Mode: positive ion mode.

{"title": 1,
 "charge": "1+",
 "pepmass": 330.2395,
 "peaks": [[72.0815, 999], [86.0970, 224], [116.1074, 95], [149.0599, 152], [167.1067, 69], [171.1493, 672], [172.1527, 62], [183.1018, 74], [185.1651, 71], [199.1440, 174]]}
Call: C16H32N3O4+; most likely C16H31N3O4 as [M+H]+. No structure assigned. (p = 0.96). Retention 148 s.
Structure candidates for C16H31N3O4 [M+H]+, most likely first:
  Val-Val-Leu, CC(C)CC(NC(=O)C(NC(=O)C(N)C(C)C)C(C)C)C(=O)O (29%)
  Val-Val-Ile, CCC(C)C(NC(=O)C(NC(=O)C(N)C(C)C)C(C)C)C(=O)O (18%)
  none of these (53%)
Annotated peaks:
  72.0815 C4H10N+
  86.0970 C5H12N+
  116.1074 C6H14NO+
  149.0599 C9H9O2+
  167.1067 C10H15O2+
  171.1493 C9H19N2O+
  183.1018 C10H15O3+
  185.1651 C10H21N2O+
  199.1440 C10H19N2O2+

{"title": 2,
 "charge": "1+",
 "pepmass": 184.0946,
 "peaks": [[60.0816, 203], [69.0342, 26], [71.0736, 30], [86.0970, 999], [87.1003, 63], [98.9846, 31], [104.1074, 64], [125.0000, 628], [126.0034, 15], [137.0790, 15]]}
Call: C7H15NNaO3+; most likely C7H15NO3 as [M+Na]+. No structure assigned. Another ion of the same compound would help confirm this. (p = 0.85). Retention 16 s.
Annotated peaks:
  60.0816 C3H10N+
  86.0970 C5H12N+ loss of C2H3NaO3
  104.1074 C5H14NO+ loss of C2HNaO2

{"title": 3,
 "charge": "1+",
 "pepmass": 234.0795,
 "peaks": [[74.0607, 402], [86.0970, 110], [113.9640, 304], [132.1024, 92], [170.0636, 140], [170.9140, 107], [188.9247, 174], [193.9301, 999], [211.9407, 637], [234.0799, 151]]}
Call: Mass differences fit CH2O2 + H2O to 170.0636. Low-mass fragments fit 132.1024 C6H14NO2+, 86.0970 C5H12N+. Retention 37 s.

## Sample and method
Source: Homo sapiens
Instrument: Q Exactive
Study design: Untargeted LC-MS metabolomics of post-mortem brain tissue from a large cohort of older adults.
Material: brain tissue
Project: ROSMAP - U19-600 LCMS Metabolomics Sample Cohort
